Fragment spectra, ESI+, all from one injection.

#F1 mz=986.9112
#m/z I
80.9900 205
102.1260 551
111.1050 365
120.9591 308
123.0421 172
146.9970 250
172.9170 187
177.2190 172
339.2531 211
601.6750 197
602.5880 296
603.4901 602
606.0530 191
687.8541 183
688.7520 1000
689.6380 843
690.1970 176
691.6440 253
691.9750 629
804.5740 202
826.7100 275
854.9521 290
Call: Best ion formula, uncertain: C63H120NO6+. Much of the strong signal is not assigned to this ion. Eluted at 47.0 min.

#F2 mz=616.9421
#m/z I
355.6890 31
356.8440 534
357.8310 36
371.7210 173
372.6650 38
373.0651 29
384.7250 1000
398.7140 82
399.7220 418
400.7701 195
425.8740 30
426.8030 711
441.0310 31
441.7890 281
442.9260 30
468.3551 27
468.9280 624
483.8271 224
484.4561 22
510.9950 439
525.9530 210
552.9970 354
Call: Likely inorganic or metal-containing ion. Eluted at 47.0 min.

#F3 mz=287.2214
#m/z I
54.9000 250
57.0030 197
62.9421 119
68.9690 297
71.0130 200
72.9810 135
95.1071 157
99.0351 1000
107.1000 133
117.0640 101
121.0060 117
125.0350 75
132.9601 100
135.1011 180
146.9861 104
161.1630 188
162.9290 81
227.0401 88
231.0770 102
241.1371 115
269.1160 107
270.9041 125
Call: Best ion formula, uncertain: C16H31O4+. Much of the strong signal is not assigned to this ion. Eluted at 47.0 min.

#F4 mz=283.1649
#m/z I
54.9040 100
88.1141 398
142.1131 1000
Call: Best ion formula, uncertain: C14H23N2O4+. A better scan would help confirm this. Much of the strong signal is not assigned to this ion. Eluted at 47.0 min.

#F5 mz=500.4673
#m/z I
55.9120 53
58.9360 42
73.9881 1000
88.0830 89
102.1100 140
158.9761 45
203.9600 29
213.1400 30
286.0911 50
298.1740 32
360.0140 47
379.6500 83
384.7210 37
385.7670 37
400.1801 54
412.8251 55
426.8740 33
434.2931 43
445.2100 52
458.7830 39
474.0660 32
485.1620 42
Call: Best ion formula, uncertain: C30H62NO4+. Eluted at 47.0 min.
Assigned peaks: 73.9881 = CNO3+

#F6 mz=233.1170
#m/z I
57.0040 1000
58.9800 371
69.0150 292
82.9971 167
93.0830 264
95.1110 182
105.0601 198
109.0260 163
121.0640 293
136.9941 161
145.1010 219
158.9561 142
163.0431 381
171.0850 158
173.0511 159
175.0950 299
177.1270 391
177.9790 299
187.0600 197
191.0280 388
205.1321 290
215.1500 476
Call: No annotation. Eluted at 47.0 min.

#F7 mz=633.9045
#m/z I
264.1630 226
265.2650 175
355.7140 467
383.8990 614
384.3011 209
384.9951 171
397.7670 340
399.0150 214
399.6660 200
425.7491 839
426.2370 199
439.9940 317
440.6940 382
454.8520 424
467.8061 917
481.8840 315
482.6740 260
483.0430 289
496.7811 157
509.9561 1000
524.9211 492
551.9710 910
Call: Likely inorganic or metal-containing ion. Eluted at 47.0 min.

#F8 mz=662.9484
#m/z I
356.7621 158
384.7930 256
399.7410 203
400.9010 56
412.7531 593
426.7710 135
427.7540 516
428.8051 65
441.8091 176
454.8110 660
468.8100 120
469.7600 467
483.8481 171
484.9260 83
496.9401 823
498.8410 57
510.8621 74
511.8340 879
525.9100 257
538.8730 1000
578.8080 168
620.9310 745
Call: Likely inorganic or metal-containing ion. Eluted at 47.0 min.

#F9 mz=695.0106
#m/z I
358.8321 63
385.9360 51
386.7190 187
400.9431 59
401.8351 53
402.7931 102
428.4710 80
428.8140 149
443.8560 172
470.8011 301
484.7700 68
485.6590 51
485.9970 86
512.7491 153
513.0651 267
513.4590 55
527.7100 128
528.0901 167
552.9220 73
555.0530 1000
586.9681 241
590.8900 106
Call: Likely inorganic or metal-containing ion. Eluted at 47.0 min.

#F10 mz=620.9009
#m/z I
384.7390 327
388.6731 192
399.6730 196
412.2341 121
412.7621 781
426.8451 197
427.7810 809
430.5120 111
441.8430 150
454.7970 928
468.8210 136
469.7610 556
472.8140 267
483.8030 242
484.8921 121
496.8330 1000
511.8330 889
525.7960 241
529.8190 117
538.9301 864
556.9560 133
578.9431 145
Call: Likely inorganic or metal-containing ion. Eluted at 47.0 min.

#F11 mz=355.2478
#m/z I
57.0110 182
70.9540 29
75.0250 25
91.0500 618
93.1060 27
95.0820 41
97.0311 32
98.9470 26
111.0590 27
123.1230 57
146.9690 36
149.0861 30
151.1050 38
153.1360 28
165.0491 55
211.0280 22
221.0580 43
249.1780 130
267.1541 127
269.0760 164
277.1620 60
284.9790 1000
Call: Likely siloxane background ion. A better scan would help confirm this. Eluted at 47.0 min.

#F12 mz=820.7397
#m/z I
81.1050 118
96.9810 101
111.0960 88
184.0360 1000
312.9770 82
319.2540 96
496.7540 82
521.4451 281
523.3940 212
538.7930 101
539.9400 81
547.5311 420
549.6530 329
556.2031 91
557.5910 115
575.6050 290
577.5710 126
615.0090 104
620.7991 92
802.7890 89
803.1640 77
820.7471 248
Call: Best ion formula, uncertain: C51H98NO6+. Eluted at 47.0 min.

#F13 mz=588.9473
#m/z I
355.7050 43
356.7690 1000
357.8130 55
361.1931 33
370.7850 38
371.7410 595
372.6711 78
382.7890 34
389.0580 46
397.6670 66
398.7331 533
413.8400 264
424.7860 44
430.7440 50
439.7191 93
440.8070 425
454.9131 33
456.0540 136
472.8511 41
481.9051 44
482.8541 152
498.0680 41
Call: Likely inorganic or metal-containing ion. Eluted at 47.0 min.

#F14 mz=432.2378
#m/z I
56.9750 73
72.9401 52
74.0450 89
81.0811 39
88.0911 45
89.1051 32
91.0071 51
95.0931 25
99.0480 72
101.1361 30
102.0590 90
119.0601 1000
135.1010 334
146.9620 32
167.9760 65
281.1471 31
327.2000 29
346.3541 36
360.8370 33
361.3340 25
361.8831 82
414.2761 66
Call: No confident match or formula. Eluted at 47.0 min.

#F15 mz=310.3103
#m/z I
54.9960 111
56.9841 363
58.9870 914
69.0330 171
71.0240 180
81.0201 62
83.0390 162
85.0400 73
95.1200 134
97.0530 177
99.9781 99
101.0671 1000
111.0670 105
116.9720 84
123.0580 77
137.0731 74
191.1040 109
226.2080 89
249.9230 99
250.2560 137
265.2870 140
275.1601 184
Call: Best ion formula, uncertain: C20H40NO+. Much of the strong signal is not assigned to this ion. Eluted at 47.0 min.

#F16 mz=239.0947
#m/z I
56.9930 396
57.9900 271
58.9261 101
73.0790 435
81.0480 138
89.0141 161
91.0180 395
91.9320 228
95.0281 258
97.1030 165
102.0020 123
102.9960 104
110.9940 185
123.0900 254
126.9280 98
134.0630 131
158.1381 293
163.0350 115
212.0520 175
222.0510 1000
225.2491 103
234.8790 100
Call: No confident match or formula. Eluted at 47.0 min.

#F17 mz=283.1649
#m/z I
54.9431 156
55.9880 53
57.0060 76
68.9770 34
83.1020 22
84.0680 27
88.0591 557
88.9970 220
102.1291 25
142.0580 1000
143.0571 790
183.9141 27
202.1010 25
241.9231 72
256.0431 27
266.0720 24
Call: Best ion formula, uncertain: C14H23N2O4+. A better scan would help confirm this. Eluted at 47.0 min.

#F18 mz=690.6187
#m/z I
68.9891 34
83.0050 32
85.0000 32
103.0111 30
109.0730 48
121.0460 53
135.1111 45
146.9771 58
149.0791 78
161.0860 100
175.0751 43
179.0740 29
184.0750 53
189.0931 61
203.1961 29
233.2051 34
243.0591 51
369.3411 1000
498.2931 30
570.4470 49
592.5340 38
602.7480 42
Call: Best ion formula, uncertain: C47H80NO2+. A better scan would help confirm this. Eluted at 47.0 min.

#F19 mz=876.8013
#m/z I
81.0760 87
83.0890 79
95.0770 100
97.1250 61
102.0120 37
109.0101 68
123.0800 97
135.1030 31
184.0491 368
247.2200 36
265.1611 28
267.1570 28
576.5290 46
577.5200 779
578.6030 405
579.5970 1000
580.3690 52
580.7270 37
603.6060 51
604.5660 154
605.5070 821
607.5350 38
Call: Best ion formula, uncertain: C55H106NO6+. Eluted at 47.0 min.

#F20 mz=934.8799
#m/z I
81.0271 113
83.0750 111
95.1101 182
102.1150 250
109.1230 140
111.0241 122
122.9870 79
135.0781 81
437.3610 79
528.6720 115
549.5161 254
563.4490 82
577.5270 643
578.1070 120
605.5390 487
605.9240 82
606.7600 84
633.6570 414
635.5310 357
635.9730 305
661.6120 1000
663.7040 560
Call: C59H116NO6+; most likely C59H112O6 as [M+NH4]+. No structure assigned. Eluted at 47.0 min.

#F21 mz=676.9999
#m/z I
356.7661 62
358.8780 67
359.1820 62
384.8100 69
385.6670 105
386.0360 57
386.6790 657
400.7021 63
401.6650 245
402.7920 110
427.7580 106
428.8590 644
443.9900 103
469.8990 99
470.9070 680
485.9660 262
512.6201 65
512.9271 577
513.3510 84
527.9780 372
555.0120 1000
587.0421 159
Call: Likely inorganic or metal-containing ion. Eluted at 47.0 min.

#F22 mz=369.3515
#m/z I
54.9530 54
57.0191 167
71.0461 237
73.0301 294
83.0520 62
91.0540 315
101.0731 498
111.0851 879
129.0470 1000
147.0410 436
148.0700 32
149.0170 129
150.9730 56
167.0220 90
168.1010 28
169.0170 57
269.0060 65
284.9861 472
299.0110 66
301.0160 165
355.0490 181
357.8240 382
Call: Best ion formula, uncertain: C27H45+. Possibly formed in the source. Much of the strong signal is not assigned to this ion. Eluted at 47.0 min.

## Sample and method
Source: Homo sapiens
Mass spectrometer: Orbitrap Eclipse
Preparation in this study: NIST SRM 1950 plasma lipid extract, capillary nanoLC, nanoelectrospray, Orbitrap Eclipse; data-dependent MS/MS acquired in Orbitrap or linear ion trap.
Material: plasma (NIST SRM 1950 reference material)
Method: MS/MS in quadrupole linear ion trap
Study: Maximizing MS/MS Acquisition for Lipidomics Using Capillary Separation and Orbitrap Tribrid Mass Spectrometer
